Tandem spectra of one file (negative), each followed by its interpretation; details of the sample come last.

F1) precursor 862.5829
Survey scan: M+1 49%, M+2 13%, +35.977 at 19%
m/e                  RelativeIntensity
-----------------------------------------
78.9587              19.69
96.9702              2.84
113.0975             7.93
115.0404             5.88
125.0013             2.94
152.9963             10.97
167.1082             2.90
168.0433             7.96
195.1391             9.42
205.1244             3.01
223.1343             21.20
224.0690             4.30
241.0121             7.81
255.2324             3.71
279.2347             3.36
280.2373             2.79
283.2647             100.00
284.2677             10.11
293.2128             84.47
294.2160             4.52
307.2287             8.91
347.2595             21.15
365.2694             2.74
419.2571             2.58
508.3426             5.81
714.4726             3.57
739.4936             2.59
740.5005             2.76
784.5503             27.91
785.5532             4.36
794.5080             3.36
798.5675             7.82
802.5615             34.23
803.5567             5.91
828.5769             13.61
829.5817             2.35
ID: C45H85NO12P-; most likely C44H84NO10P as [M+HCOO]-. No structure assigned. Class: Glycerophospholipids. Estimated probability 0.98. Retention time: 7.7 min. CE 28.

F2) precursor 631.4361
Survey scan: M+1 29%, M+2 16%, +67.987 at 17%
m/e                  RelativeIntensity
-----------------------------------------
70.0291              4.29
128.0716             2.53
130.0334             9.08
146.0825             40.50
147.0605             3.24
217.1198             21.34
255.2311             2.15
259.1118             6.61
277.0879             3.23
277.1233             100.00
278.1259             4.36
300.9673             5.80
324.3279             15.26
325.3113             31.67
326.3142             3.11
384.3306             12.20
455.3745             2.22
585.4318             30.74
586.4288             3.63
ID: Best ion formula, uncertain: C33H63N2O7S-. Estimated probability 0.57. Retention time: 8.0 min. CE 28.

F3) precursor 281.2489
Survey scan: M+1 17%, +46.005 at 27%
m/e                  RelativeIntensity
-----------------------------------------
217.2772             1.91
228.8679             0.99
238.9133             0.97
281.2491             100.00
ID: Composition C18H33O2-; not identified further. Retention time: 7.9 min. CE 28.

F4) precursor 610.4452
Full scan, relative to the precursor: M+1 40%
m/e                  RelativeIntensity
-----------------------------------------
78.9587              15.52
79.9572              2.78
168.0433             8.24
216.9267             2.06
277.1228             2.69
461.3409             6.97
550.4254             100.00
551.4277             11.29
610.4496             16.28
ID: Formula candidates: C31H65NO8P- 0.89. Top candidate: [M+CH3COO]- of C29H62NO6P. Neutral losses: C2H4O2 to 550.4254. Retention time: 7.9 min. CE 28.

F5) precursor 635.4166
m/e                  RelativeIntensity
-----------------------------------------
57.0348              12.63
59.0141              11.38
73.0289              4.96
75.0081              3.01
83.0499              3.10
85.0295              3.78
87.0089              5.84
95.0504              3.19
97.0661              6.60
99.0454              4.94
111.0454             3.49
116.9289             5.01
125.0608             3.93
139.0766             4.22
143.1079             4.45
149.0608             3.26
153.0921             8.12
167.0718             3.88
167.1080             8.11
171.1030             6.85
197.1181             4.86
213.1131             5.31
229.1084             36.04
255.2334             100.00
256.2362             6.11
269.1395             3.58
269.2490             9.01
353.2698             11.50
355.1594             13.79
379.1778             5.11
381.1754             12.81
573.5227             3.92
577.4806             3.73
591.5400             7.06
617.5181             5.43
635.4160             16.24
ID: Fragments with one fitting formula: 171.1030 C9H15O3-, 97.0661 C6H9O-, 87.0089 C3H3O3-, 59.0141 C2H3O2-, 57.0348 C3H5O-. The spectrum may be mixed. Retention time: 7.1 min. CE 28.

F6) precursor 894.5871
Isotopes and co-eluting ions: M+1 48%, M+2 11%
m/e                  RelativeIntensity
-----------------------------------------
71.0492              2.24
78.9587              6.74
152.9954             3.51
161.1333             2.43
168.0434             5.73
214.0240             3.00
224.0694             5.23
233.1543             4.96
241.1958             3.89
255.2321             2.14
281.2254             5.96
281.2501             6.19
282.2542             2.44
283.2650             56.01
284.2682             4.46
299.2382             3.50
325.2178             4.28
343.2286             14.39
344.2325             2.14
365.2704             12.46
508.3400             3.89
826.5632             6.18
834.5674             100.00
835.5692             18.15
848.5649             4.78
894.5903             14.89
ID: Likely the lipid PC 40:6;O (C48H84NO9P, [M+HCOO]-). Estimated probability 0.89. Retention time: 7.7 min. CE 28.

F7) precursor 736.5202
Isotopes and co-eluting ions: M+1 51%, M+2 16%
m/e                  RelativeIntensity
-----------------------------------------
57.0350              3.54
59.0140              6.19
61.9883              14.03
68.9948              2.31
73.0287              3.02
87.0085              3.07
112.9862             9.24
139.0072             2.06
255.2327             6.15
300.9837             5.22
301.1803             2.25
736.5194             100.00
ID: Fragments with one fitting formula: 87.0085 C3H3O3-, 59.0140 C2H3O2-, 57.0350 C3H5O-. Retention time: 7.3 min. CE 28.

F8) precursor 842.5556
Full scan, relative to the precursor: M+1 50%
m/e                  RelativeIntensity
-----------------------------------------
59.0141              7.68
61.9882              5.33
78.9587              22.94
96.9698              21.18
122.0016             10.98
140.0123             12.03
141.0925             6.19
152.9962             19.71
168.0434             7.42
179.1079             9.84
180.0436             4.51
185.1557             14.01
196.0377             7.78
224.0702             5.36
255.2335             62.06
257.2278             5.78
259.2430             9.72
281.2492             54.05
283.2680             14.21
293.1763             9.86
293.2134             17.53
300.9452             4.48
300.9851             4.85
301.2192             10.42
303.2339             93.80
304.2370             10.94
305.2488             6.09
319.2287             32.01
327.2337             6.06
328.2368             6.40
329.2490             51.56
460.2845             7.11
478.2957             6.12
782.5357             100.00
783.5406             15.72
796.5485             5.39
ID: Best ion formula, uncertain: C45H81NO11P-. Class: Glycerophospholipids. Estimated probability 0.83. Retention time: 7.6 min. CE 28.

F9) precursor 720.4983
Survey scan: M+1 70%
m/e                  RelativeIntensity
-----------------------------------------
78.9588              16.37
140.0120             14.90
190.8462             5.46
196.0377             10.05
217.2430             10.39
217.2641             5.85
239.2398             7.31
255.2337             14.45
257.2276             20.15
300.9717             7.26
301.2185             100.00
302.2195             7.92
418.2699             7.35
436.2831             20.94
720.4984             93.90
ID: A weak lead: PE O-36:6, C41H72NO7P, [M-H]-. Estimated probability 0.50. Retention time: 8.5 min. CE 28.

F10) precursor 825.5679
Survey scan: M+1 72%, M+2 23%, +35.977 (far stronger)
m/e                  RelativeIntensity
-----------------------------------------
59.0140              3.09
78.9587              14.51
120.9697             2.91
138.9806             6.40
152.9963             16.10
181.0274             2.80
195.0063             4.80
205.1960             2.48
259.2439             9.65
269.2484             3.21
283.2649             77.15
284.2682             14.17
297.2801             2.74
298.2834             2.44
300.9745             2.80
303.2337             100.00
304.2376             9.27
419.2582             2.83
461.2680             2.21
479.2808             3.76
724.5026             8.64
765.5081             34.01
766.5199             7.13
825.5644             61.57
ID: Best ion formula, uncertain: C46H82O10P-. Estimated probability 0.50. Retention time: 8.6 min. CE 28.

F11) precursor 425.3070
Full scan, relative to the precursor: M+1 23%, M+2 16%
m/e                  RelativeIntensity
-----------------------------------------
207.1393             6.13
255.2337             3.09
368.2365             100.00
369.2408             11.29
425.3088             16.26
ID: C28H41O3-; most likely C28H42O3 as [M-H]-. No structure assigned. Estimated probability 0.81. Retention time: 7.2 min. CE 28.
Ranked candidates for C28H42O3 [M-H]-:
  11% CC(C)(C)c1cc(O)cc(C(C)(C)C)c1Oc1c(C(C)(C)C)cc(O)cc1C(C)(C)C
  8% CC(C)(C)c1cc(Oc2cc(C(C)(C)C)c(O)c(C(C)(C)C)c2)cc(C(C)(C)C)c1O
  4% CC(C)(C)c1cc(Oc2cc(C(C)(C)C)c(O)cc2C(C)(C)C)c(C(C)(C)C)cc1O
  4% 3,5-dibutyl-4-(2,6-dibutyl-4-hydroxyphenoxy)phenol, CCCCc1cc(O)cc(CCCC)c1Oc1c(CCCC)cc(O)cc1CCCC
  73% not listed

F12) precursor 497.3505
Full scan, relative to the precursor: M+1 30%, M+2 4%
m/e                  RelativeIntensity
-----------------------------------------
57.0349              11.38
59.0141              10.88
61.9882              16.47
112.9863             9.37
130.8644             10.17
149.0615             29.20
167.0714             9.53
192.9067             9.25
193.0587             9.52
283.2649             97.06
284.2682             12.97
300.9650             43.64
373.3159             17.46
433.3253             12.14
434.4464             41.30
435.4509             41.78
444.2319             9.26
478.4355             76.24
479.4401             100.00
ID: Fragments with one fitting formula: 59.0141 C2H3O2-, 57.0349 C3H5O-. Retention time: 7.5 min. CE 28.

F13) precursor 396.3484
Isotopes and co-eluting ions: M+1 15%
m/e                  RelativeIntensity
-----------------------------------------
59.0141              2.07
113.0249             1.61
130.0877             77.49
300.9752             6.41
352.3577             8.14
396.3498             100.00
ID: Tentatively 4-methyl-2-(octadecanoylamino)pentanoic acid, CCCCCCCCCCCCCCCCCC(=O)NC(CC(C)C)C(=O)O or a related isomer (C24H47NO3, [M-H]-). Estimated probability 0.57. Retention time: 7.4 min. CE 28.
Ranked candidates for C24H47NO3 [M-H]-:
  57% 4-methyl-2-(octadecanoylamino)pentanoic acid, CCCCCCCCCCCCCCCCCC(=O)NC(CC(C)C)C(=O)O
  14% 3-methyl-2-(octadecanoylamino)pentanoic acid, CCCCCCCCCCCCCCCCCC(=O)NC(C(=O)O)C(C)CC
  8% 2-(octadecanoylamino)hexanoic acid, CCCCCCCCCCCCCCCCCC(=O)NC(CCCC)C(=O)O
  4% 2-[butyl(octadecanoyl)amino]acetic acid, CCCCCCCCCCCCCCCCCC(=O)N(CCCC)CC(=O)O
  4% 2-[2-methylpropyl(octadecanoyl)amino]acetic acid, CCCCCCCCCCCCCCCCCC(=O)N(CC(=O)O)CC(C)C
  13% not listed

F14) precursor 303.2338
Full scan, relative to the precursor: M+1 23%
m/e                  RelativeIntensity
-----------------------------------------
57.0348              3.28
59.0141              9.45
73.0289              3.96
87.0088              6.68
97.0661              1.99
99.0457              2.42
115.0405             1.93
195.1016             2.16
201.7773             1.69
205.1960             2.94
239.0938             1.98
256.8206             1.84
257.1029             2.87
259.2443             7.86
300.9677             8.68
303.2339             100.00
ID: A weak lead: FA 20:4, C20H32O2, [M-H]-. A better scan would help confirm this. Estimated probability 0.56. Retention time: 7.3 min. CE 28.

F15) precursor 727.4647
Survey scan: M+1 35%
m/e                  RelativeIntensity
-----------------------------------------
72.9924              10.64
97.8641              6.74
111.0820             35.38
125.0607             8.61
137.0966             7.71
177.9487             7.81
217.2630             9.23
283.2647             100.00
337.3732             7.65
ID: Fragments with one fitting formula: 125.0607 C7H9O2-, 111.0820 C7H11O-. Retention time: 8.1 min. CE 28.

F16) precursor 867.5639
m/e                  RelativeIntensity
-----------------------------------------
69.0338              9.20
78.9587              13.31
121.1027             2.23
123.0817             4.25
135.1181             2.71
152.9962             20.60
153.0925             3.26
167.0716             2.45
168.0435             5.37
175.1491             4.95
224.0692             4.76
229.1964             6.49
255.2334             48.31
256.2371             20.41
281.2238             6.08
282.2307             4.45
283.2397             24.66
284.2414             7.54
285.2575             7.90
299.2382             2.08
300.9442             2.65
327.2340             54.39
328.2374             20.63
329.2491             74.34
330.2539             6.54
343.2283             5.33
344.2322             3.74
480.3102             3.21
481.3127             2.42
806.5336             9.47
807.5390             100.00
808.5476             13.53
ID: Best ion formula, uncertain: C47H81NO11P-. The selected precursor is its M+1 isotope peak. Estimated probability 0.67. The spectrum may be mixed. Retention time: 7.5 min. CE 28.

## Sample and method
Organism or sample type: Mus musculus
Acquired on: Thermo Q Exactive HF hybrid Orbitrap
Material: liver
Medium: standard chow diet
Study: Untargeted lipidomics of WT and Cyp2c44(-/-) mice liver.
